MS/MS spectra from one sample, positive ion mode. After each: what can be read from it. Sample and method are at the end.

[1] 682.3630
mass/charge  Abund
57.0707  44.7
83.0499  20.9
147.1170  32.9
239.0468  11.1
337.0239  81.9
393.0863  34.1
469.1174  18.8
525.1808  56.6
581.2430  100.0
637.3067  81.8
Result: Neutral losses: C2H7N to 637.3067. Low-mass fragments fit 147.1170 C11H15+, 83.0499 C5H7O+, 57.0707 C4H9+. Candidate ion formulas, none certain: C35H56NO10S+ (88% of fragment height). RT 333 s.

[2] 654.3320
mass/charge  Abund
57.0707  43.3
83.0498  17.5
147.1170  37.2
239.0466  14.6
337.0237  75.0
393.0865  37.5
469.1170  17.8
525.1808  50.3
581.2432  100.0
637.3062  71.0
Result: Tentatively CC(C)(C)c1ccc(OP2(=O)OCC3(CO2)COP(=O)(Oc2ccc(C(C)(C)C)cc2C(C)(C)C)OC3)c(C(C)(C)C)c1 (C33H50O8P2, [M+NH4]+). Likely class: Organic phosphoric acids and derivatives. (p = 0.65). RT 334 s.
Annotated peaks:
  57.0707 = C4H9+
  83.0498 = C5H7O+
  147.1170 = C11H15+
  239.0466 = C11H12O4P+
  337.0237 = C11H15O8P2+
  393.0865 = C15H23O8P2+
  469.1170 = C21H27O8P2+ (C12H27N lost)
  525.1808 = C25H35O8P2+ (C8H19N lost)
  581.2432 = C29H43O8P2+ (C4H11N lost)
  637.3062 = C33H51O8P2+ (NH3 lost)
Chance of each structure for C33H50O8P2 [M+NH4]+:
  CC(C)(C)c1ccc(OP2(=O)OCC3(CO2)COP(=O)(Oc2ccc(C(C)(C)C)cc2C(C)(C)C)OC3)c(C(C)(C)C)c1: 65%
  something else: 35%

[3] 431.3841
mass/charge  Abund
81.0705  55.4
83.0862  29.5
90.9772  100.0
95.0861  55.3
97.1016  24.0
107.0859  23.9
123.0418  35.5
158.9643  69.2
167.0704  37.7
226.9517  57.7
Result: Low-mass fragments fit 107.0859 C8H11+, 97.1016 C7H13+, 95.0861 C7H11+, 83.0862 C6H11+, 81.0705 C6H9+. RT 342 s.

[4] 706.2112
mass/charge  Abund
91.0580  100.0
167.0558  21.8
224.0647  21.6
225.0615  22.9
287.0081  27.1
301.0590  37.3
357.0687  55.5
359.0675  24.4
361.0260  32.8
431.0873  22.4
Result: Not annotated. RT 350 s.

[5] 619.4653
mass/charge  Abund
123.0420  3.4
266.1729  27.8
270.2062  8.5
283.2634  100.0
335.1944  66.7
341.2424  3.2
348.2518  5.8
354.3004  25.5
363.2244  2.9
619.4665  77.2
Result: Ion C34H64N2NaO6+, likely [M+Na]+ of C34H64N2O6; structure open. (p = 0.77). RT 350 s.
Annotated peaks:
  266.1729 = C13H25NNaO3+
  270.2062 = C15H28NO3+
  283.2634 = C18H35O2+
  335.1944 = C16H28N2NaO4+
  348.2518 = C19H35NNaO3+
  354.3004 = C21H40NO3+
  619.4665 = C34H64N2NaO6+ precursor

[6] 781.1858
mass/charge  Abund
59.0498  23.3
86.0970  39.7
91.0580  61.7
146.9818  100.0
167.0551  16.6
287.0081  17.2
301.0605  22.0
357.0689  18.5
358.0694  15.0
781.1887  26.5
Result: Low-mass fragments fit 86.0970 C5H12N+, 59.0498 C3H7O+. Often a marker: 86.0970 (leucine or isoleucine immonium); isomers are possible. RT 354 s.

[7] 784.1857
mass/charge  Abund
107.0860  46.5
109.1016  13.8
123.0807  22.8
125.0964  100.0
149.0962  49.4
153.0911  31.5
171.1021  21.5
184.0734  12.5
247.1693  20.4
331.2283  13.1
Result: Low-mass fragments fit 171.1021 C9H15O3+, 149.0962 C10H13O+, 125.0964 C8H13O+, 123.0807 C8H11O+, 109.1016 C8H13+, 107.0860 C8H11+. RT 357 s.

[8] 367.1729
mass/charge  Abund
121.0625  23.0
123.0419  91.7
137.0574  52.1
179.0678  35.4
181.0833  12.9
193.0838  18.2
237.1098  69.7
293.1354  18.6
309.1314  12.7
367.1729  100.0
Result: Ion C17H28NaO7+, likely [M+Na]+ of C17H28O7; structure open. (p = 0.85). RT 358 s.
Annotated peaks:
  121.0625 = C6H10NaO+
  123.0419 = C5H8NaO2+
  137.0574 = C6H10NaO2+
  179.0678 = C8H12NaO3+ (C9H16O4 lost)
  181.0833 = C8H14NaO3+ (C9H14O4 lost)
  193.0838 = C9H14NaO3+ (C8H14O4 lost)
  237.1098 = C11H18NaO4+ (C6H10O3 lost)
  293.1354 = C14H22NaO5+ (C3H6O2 lost)
  309.1314 = C14H22NaO6+ (C3H6O lost)
  367.1729 = C17H28NaO7+ precursor

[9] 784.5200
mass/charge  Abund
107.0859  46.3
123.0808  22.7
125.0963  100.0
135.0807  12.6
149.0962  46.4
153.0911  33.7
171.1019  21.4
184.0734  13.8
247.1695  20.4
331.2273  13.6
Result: Tentatively COC1CC(CC2CCC(C)C(C(C)C(=O)O)O2)OC2(OC(C)(C3CCC(C)(C4OC(C5OC(O)(COC(C)=O)C(C)CC5C)CC4C)O3)CC2C)C1C or a related isomer (C42H70O12, [M+NH4]+). (p = 0.52). RT 360 s.
Annotated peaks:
  107.0859 = C8H11+
  123.0808 = C8H11O+
  125.0963 = C8H13O+
  135.0807 = C9H11O+
  149.0962 = C10H13O+
  153.0911 = C9H13O2+
  171.1019 = C9H15O3+
  184.0734 = C9H12O4+•
  247.1695 = C16H23O2+
  331.2273 = C21H31O3+
Chance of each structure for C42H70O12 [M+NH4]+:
  COC1CC(CC2CCC(C)C(C(C)C(=O)O)O2)OC2(OC(C)(C3CCC(C)(C4OC(C5OC(O)(COC(C)=O)C(C)CC5C)CC4C)O3)CC2C)C1C: 39%
  something else: 61%

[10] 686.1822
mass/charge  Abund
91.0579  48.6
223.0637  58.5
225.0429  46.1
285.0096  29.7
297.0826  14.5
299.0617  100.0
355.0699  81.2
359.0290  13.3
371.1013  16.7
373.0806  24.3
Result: Likely siloxane background ion. (p = 0.95). RT 361 s.

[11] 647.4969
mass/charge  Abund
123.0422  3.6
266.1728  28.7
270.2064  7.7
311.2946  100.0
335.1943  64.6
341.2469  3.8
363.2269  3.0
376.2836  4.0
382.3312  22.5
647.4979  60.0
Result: Ion C36H68N2NaO6+, likely [M+Na]+ of C36H68N2O6; structure open. (p = 0.76). RT 362 s.
Annotated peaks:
  266.1728 = C13H25NNaO3+
  270.2064 = C15H28NO3+
  311.2946 = C20H39O2+
  335.1943 = C16H28N2NaO4+
  376.2836 = C21H39NNaO3+
  647.4979 = C36H68N2NaO6+ precursor

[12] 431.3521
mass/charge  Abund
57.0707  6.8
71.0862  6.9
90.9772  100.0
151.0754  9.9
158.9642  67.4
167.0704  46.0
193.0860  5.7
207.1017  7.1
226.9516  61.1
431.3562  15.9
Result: Tentative composition C28H47O3+. Much of the strong signal is not assigned to this ion. RT 368 s.

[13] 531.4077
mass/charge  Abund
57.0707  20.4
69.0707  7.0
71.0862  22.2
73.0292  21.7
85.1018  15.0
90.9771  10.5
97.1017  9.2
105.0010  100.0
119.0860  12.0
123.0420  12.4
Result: Likely CCCCCCCCCCCCOC(=O)CCSCCC(=O)OCCCCCCC(O)CCCCC or a close isomer (C30H58O5S, [M+H]+). Likely class: Carboxylic acids and derivatives. (p = 0.84). RT 369 s.
Annotated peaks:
  57.0707 = C4H9+
  69.0707 = C5H9+
  71.0862 = C5H11+
  73.0292 = C3H5O2+
  85.1018 = C6H13+
  97.1017 = C7H13+
  105.0010 = C3H5O2S+
  119.0860 = C9H11+
Chance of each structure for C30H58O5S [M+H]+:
  Didodecyl 3,3'-sulphinylbispropionate, CCCCCCCCCCCCOC(=O)CC[S+]([O-])CCC(=O)OCCCCCCCCCCCC: 30%
  CCCCCCCCCCCCOC(=O)CCSCCC(=O)OCCCCCCC(O)CCCCC: 5%
  CCCCCCCCCCCCOC(=O)CCSCC(O)C(=O)OCCCCCCCCCCCC: 4%
  CC(C)CCCCCCCCCOC(=O)CC[S+]([O-])CCC(=O)OCCCCCCCCCC(C)C (in silico): 3%
  CCCCCCCCCCCCOC(=O)CCSCCC(=O)OCCCCCCCCCCCCO (in silico): 3%
  something else: 55%

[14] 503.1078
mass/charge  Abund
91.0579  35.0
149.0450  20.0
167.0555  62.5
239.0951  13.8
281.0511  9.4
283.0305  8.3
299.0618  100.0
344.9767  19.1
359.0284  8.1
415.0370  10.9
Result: Likely siloxane background ion. (p = 0.95). RT 370 s.

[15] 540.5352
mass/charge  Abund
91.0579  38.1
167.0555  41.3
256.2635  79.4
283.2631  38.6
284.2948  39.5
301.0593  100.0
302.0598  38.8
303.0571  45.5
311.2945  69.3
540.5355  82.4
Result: Tentative composition C34H70NO3+. RT 371 s.

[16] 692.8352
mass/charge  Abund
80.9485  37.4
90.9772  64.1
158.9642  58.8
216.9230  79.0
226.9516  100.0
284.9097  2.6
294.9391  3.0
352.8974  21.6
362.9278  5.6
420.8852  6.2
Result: Likely inorganic or metal-containing ion. (p = 0.80). RT 454 s.

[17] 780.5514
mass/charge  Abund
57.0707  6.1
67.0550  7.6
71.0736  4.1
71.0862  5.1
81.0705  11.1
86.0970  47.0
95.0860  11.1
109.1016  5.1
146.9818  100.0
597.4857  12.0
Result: Ion C42H80NNaO8P+, likely [M+Na]+ of C42H80NO8P; structure open. Likely class: Glycerophospholipids. (p = 0.90). RT 462 s.
Annotated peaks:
  57.0707 = C4H9+
  67.0550 = C5H7+
  71.0862 = C5H11+
  81.0705 = C6H9+
  86.0970 = C5H12N+
  95.0860 = C7H11+
  109.1016 = C8H13+
  146.9818 = C2H5NaO4P+

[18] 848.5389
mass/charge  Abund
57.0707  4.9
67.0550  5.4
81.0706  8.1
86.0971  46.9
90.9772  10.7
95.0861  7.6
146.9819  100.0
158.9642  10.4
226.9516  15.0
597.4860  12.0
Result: Low-mass fragments fit 95.0861 C7H11+, 86.0971 C5H12N+, 81.0706 C6H9+, 67.0550 C5H7+. RT 464 s.

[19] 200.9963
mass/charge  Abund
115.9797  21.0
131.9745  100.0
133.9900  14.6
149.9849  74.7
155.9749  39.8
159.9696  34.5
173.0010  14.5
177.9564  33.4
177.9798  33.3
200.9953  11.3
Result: Likely inorganic or metal-containing ion. (p = 0.80). RT 475 s.

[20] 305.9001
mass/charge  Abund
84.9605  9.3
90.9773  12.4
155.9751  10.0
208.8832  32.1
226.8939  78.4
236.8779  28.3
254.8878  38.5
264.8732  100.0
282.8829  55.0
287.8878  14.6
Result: Likely inorganic or metal-containing ion. (p = 0.80). RT 478 s.

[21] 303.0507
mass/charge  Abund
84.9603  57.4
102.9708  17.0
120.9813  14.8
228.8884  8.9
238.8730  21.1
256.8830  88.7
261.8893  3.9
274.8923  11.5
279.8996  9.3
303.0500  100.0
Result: Likely inorganic or metal-containing ion. (p = 0.80). RT 481 s.

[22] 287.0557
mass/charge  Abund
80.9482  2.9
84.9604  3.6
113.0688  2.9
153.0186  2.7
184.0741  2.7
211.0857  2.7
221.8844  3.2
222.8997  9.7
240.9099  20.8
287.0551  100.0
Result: Likely inorganic or metal-containing ion. (p = 0.80). RT 483 s.

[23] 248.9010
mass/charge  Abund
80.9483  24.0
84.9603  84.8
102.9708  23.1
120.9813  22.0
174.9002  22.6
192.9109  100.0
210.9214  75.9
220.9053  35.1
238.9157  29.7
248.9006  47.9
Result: Likely inorganic or metal-containing ion. (p = 0.80). RT 502 s.

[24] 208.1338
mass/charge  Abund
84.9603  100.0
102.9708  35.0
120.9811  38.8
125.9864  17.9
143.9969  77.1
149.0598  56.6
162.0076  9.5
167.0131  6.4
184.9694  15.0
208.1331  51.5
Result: Tentative composition C12H18NO2+. Much of the strong signal is not assigned to this ion. RT 521 s.

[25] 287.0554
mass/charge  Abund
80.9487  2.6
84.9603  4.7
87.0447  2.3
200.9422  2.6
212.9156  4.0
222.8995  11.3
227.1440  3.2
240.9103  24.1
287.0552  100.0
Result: Likely inorganic or metal-containing ion. (p = 0.80). RT 531 s.

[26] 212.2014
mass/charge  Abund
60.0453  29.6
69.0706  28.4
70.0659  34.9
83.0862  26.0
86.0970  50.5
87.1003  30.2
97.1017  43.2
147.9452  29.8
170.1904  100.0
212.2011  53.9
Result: Ion C13H26NO+, likely [M+H]+ of C13H25NO; structure open. (p = 0.78). RT 543 s.
Annotated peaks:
  60.0453 = C2H6NO+ (C11H20 lost)
  69.0706 = C5H9+ (C8H17NO lost)
  70.0659 = C4H8N+ (C9H18O lost)
  83.0862 = C6H11+ (C7H15NO lost)
  86.0970 = C5H12N+ (C8H14O lost)
  97.1017 = C7H13+ (C6H13NO lost)
  170.1904 = C11H24N+ (C2H2O lost)
  212.2011 = C13H26NO+ precursor
Chance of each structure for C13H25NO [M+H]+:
  N-undec-10-enylacetamide, C=CCCCCCCCCCNC(C)=O: 32%
  something else: 68%

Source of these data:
Mass spectrometer: Q Exactive
Material: phenylalanine-conjugated bile acid standard
Run type: standard
Dataset: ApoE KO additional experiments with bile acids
Tags: Fecal, Mice, Bile acids
